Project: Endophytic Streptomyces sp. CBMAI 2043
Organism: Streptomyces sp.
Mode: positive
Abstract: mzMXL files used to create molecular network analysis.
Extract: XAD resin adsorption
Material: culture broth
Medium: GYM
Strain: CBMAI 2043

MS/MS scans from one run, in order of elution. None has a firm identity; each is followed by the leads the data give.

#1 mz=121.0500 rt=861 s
54.998 4
55.054 3
56.965 4
67.028 4
77.038 3
79.054 4
94.040 45 C4H4N3+
105.070 4
106.064 5
121.051 100 C5H5N4+ precursor
-> Ion C5H5N4+, likely [M+H]+ of C5H4N4; structure open. This spectrum alone may not be enough to confirm it. (p = 0.70).
Chance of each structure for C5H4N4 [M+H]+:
  Purine, c1ncc2nc[nH]c2n1: 0.51
  other: 0.49

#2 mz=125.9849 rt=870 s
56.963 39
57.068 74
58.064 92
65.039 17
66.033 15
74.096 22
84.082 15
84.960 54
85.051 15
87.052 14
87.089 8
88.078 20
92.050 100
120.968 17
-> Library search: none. No confident formula.

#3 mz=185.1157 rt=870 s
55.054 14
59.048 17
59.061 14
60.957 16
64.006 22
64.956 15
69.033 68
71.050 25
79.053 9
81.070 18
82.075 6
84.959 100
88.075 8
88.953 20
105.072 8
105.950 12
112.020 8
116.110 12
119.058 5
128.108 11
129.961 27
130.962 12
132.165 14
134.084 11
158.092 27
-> Best ion formula, uncertain: C10H17O3+. Much of the strong signal is not assigned to this ion.

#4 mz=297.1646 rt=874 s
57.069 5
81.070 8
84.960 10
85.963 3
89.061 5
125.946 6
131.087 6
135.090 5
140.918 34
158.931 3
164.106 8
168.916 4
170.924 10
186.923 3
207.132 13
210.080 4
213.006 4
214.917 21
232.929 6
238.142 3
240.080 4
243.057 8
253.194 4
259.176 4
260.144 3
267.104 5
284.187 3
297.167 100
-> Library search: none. No confident formula. By mass alone: 89.061 C4H9O2+, 81.070 C6H9+.

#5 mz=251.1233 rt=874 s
57.070 34 C4H9+
59.048 100 C3H7O+
69.032 12
69.070 16 C5H9+
81.070 43 C6H9+
84.959 13
93.069 32 C7H9+
108.086 10
111.043 21 C6H7O2+
111.079 19 C5H12NaO+
111.118 5 C8H15+
115.073 11
124.114 11
125.094 15 C6H14NaO+
127.967 6
130.068 13
136.089 15 C9H12O+•
139.110 21 C7H16NaO+
149.025 6
162.093 27
162.133 7
170.058 29
171.959 24
172.963 10
196.058 14
221.075 13
235.245 18
251.125 17 C12H20NaO4+ precursor
-> Best ion formula, uncertain: C12H20NaO4+. (p = 0.63)

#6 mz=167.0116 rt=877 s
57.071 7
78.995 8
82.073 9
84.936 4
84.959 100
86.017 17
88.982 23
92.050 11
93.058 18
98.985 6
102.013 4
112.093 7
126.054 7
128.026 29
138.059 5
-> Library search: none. No confident formula.

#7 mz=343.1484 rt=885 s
73.064 55 C4H9O+
83.086 12 C6H11+
84.959 24
89.060 64
92.968 12
105.033 63 C7H5O+
122.068 20
123.940 17
159.114 14
163.076 100 C10H11O2+
164.079 14
173.869 17
174.989 21
185.125 11
214.862 13
217.046 18 C10H10NaO4+
227.163 20
229.105 31 C9H18NaO5+
238.870 13
243.094 16
264.006 13
270.172 19
287.149 33
289.155 10
303.200 12
306.086 18
326.122 12
329.157 15
-> Best ion formula, uncertain: C18H24NaO5+. (p = 0.62)

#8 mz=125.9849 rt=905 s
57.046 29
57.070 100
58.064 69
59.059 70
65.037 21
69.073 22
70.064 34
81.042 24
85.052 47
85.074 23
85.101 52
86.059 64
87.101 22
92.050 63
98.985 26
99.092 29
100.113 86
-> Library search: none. No confident formula.
